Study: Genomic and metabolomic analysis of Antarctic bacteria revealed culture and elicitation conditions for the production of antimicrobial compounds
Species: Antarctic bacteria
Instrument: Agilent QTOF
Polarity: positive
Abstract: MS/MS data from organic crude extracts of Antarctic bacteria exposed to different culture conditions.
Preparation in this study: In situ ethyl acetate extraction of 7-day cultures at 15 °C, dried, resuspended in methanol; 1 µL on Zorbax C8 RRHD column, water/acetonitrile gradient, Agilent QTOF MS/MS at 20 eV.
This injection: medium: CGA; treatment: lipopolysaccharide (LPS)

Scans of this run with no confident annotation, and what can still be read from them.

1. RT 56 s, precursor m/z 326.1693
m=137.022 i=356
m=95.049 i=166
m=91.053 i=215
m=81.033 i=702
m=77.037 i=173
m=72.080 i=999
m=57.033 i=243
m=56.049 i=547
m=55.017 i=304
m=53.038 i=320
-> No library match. Ranked ion formulas (unconfirmed): C15H24N3O5+ 0.34. Small ions: 72.080 C4H10N+, 57.033 C3H5O+, 56.049 C3H6N+, 55.017 C3H3O+.

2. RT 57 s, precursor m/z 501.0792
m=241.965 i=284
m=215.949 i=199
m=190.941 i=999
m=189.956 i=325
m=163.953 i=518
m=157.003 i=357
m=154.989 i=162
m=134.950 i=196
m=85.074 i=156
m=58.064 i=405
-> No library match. No confident formula. Small ions: 85.074 C4H9N2+, 58.064 C3H8N+.

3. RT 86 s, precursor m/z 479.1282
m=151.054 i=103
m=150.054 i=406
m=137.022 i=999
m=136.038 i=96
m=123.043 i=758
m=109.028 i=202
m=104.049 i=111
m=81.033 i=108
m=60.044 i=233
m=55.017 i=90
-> Best ion formula, uncertain: C21H23N2O11+.
Fragment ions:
  150.054 = C8H8NO2+
  137.022 = C7H5O3+
  136.038 = C7H6NO2+
  123.043 = C7H7O2+
  109.028 = C6H5O2+
  104.049 = C7H6N+
  81.033 = C5H5O+
  60.044 = C2H6NO+
  55.017 = C3H3O+

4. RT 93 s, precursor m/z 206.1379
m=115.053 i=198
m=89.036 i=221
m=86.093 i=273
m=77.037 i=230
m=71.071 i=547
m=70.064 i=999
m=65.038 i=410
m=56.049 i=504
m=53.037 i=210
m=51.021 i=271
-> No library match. Ranked ion formulas (unconfirmed): C9H20NO4+ 0.31. Small ions: 70.064 C4H8N+, 56.049 C3H6N+.

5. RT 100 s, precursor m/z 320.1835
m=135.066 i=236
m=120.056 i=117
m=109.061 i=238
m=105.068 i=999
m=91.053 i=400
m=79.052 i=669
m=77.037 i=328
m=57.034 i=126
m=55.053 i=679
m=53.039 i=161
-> Best ion formula, uncertain: C18H26NO4+.
Fragment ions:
  135.066 = C5H11O4+
  105.068 = C8H9+
  91.053 = C7H7+
  79.052 = C6H7+
  77.037 = C6H5+
  57.034 = C3H5O+
  55.053 = C4H7+
  53.039 = C4H5+

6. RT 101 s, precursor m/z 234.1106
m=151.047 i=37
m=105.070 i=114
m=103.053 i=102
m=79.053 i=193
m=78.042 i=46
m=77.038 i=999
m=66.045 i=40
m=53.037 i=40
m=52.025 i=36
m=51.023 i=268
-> Best ion formula, uncertain: C13H16NO3+.
Fragment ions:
  105.070 = C8H9+
  103.053 = C8H7+
  79.053 = C6H7+
  77.038 = C6H5+
  53.037 = C4H5+
  51.023 = C4H3+
